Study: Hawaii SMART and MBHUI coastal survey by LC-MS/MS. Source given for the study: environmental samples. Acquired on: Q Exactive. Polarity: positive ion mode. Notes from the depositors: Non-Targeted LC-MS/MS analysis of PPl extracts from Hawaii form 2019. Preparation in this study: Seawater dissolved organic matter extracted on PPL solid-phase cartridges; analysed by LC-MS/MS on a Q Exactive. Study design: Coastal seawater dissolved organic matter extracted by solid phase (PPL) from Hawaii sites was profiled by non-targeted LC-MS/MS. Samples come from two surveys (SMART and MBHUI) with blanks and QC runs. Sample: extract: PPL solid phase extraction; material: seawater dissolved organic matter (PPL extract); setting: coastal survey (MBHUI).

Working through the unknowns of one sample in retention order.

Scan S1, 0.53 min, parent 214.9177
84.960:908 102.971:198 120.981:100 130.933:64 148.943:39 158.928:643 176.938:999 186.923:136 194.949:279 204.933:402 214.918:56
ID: Reads as inorganic or metal-containing ion.

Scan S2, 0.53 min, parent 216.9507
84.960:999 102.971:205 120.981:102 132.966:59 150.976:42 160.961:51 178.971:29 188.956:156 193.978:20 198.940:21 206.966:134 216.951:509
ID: Reads as inorganic or metal-containing ion.

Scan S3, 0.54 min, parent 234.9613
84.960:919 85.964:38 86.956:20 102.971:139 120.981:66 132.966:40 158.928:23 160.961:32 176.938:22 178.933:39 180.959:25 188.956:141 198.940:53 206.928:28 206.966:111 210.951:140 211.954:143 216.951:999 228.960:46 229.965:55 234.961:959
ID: Reads as inorganic or metal-containing ion.

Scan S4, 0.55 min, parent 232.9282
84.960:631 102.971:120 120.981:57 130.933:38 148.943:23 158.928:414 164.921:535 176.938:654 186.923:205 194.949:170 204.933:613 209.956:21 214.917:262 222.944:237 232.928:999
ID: Reads as inorganic or metal-containing ion.

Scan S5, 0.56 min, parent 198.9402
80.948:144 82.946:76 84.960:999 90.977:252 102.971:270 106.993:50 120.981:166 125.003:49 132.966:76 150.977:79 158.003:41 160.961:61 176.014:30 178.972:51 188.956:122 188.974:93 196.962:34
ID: Reads as inorganic or metal-containing ion.

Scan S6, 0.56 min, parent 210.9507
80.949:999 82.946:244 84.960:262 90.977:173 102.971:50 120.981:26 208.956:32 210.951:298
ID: Reads as inorganic or metal-containing ion.

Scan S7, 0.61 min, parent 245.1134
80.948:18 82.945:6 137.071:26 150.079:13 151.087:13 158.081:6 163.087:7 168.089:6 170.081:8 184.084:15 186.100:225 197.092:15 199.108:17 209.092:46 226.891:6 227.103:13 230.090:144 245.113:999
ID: Likely Palythine, COC1=C(NCC(=O)O)CC(O)(CO)CC1=N (C10H16N2O5, [M+H]+).
Peak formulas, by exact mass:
- m/z 245.113 C10H17N2O5+ precursor
- m/z 230.090 C9H14N2O5+•
- m/z 227.103 C10H15N2O4+ loss of H2O
- m/z 209.092 C10H13N2O3+ loss of 2 H2O
- m/z 199.108 C9H15N2O3+ loss of CH2O2
- m/z 197.092 C9H13N2O3+ loss of CH4O2
- m/z 151.087 C8H11N2O+ loss of C2H6O4
- m/z 137.071 C7H9N2O+
Candidates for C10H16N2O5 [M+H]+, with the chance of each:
- Palythine, COC1=C(NCC(=O)O)CC(O)(CO)CC1=N 79%
- something else 21%

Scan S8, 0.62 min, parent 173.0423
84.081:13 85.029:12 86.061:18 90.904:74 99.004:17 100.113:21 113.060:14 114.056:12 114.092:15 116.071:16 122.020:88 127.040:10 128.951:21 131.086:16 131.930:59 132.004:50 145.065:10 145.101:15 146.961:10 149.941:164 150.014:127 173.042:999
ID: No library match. Formula: undetermined.

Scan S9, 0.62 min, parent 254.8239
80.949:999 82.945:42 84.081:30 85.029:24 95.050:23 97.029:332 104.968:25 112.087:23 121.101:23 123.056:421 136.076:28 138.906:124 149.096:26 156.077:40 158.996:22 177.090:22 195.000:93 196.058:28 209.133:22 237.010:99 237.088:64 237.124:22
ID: Probably not a sample metabolite as such: salt cluster ion, Cl4Na5+.

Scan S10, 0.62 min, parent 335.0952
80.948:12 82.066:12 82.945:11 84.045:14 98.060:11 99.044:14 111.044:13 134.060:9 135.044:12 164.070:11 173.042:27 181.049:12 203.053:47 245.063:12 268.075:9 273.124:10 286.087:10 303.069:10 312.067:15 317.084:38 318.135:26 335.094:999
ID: Ion formula probably C11H20NaO10+.

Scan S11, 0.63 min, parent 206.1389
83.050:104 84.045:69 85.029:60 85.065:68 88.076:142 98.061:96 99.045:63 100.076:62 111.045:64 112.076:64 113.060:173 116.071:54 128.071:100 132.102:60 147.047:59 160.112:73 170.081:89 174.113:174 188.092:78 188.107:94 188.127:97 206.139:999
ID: Likely formula C9H19NO4 ([M+H]+, ion C9H20NO4+).
Peak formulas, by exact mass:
- m/z 206.139 C9H20NO4+ precursor
- m/z 174.113 C8H16NO3+ loss of CH4O
- m/z 132.102 C6H14NO2+ loss of C3H6O2
- m/z 128.071 C6H10NO2+ loss of C3H10O2
- m/z 116.071 C5H10NO2+ loss of C4H10O2
- m/z 113.060 C6H9O2+ loss of C3H11NO2
- m/z 112.076 C6H10NO+ loss of C3H10O3
- m/z 111.045 C6H7O2+ loss of C3H13NO2
- m/z 100.076 C5H10NO+
- m/z 99.045 C5H7O2+
- m/z 98.061 C5H8NO+
- m/z 88.076 C4H10NO+
- m/z 85.065 C5H9O+
- m/z 85.029 C4H5O2+
- m/z 84.045 C4H6NO+
- m/z 83.050 C5H7O+

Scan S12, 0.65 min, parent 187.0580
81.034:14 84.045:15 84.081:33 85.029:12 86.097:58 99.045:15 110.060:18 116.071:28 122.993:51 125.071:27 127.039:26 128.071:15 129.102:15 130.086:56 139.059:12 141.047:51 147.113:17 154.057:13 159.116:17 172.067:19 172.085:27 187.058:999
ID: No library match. Formula: undetermined. Small ions: 110.060 C6H8NO+, 84.045 C4H6NO+.

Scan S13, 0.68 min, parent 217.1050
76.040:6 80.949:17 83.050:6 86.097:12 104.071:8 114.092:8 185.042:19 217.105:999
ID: Reads as inorganic or metal-containing ion. This scan alone may not settle the call.

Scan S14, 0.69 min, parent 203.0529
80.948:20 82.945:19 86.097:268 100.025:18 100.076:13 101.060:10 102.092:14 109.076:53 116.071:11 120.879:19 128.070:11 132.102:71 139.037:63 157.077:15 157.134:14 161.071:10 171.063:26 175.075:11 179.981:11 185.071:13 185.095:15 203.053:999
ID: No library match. Formula: undetermined. Mass differences fit CH2O2 + H2O to 139.037. Small ions: 157.077 C10H9N2+.

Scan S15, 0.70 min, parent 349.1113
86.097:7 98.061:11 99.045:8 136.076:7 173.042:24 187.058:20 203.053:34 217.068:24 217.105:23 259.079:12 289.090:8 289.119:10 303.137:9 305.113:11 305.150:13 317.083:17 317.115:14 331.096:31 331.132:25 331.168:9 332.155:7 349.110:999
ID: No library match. Formula: undetermined. Mass differences fit C2H4O2 to 289.090, C6H10O4 to 203.053, C6H10O5 to 187.058. Small ions: 136.076 C8H10NO+, 99.045 C5H7O2+, 98.061 C5H8NO+, 86.097 C5H12N+.

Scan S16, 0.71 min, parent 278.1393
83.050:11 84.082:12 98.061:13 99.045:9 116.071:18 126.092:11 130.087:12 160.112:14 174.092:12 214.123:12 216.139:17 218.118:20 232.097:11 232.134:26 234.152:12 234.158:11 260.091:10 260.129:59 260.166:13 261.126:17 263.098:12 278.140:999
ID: Ion formula probably C15H20NO4+.
Peak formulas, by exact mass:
- m/z 278.140 C15H20NO4+ precursor
- m/z 260.129 C15H18NO3+ loss of H2O
- m/z 232.134 C14H18NO2+ loss of CH2O2
- m/z 232.097 C13H14NO3+ loss of C2H6O
- m/z 218.118 C13H16NO2+ loss of C2H4O2
- m/z 216.139 C14H18NO+ loss of CH2O3
- m/z 214.123 C14H16NO+ loss of CH2O2 + H2O
- m/z 174.092 C11H12NO+
- m/z 160.112 C11H14N+
- m/z 130.087 C6H12NO2+
- m/z 126.092 C7H12NO+
- m/z 116.071 C5H10NO2+
- m/z 99.045 C5H7O2+
- m/z 98.061 C5H8NO+
- m/z 84.082 C5H10N+
- m/z 83.050 C5H7O+

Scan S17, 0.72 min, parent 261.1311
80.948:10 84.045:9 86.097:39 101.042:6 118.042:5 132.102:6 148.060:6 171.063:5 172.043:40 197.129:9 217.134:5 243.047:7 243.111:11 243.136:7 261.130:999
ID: Reads as inorganic or metal-containing ion. This scan alone may not settle the call.

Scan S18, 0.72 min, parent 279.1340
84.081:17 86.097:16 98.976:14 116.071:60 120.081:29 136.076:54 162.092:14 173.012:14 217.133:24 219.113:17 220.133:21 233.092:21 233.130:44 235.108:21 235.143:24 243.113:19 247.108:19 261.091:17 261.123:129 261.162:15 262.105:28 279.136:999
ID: Ion formula C14H19N2O4+; adduct and structure open.

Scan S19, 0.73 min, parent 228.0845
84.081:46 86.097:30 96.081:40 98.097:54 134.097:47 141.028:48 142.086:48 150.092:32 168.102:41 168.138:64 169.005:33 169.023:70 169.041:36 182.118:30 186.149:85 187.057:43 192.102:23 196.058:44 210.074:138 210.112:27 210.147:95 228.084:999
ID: Likely formula C8H15NO5 ([M+Na]+, ion C8H15NNaO5+).

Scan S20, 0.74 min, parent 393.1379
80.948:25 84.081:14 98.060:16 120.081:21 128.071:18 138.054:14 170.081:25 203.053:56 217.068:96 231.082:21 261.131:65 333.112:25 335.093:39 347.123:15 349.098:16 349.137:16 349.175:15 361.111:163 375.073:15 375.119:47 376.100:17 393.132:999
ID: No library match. Formula: undetermined. Small ions: 128.071 C6H10NO2+, 120.081 C8H10N+, 98.060 C5H8NO+, 84.081 C5H10N+.

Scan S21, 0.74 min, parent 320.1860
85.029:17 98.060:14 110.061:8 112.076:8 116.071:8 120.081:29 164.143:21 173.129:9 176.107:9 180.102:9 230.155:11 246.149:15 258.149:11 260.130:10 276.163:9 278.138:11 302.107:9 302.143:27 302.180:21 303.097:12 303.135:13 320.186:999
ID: Ion formula probably C18H26NO4+.
Peak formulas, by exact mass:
- m/z 320.186 C18H26NO4+ precursor
- m/z 258.149 C16H20NO2+ loss of C2H6O2
- m/z 246.149 C15H20NO2+ loss of C3H6O2
- m/z 230.155 C15H20NO+ loss of C3H6O3
- m/z 180.102 C10H14NO2+
- m/z 176.107 C11H14NO+
- m/z 164.143 C11H18N+
- m/z 120.081 C8H10N+
- m/z 116.071 C5H10NO2+
- m/z 112.076 C6H10NO+
- m/z 110.061 C6H8NO+
- m/z 98.060 C5H8NO+
- m/z 85.029 C4H5O2+

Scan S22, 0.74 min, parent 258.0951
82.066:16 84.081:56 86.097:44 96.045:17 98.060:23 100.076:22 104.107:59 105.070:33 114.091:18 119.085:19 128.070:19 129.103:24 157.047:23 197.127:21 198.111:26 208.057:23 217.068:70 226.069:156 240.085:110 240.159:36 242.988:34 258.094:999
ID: Ion formula probably C9H17NNaO6+. This scan alone may not settle the call.
Peak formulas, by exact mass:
- m/z 258.094 C9H17NNaO6+ precursor
- m/z 240.085 C9H15NNaO5+ loss of H2O
- m/z 226.069 C8H13NNaO5+ loss of CH4O
- m/z 217.068 C7H14NaO6+ loss of C2H3N
- m/z 157.047 C5H10NaO4+
- m/z 128.070 C6H10NO2+
- m/z 119.085 C9H11+
- m/z 114.091 C6H12NO+
- m/z 105.070 C8H9+
- m/z 104.107 C5H14NO+
- m/z 100.076 C5H10NO+
- m/z 98.060 C5H8NO+
- m/z 96.045 C5H6NO+
- m/z 86.097 C5H12N+
- m/z 84.081 C5H10N+
- m/z 82.066 C5H8N+
Candidates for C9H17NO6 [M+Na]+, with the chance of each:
- Methyl 2-acetamido-2-deoxy-glucopyranoside, COC1OC(CO)C(O)C(O)C1NC(C)=O 10%
- COC1C(O)C(CO)OC(O)C1NC(C)=O 4%
- something else 86%
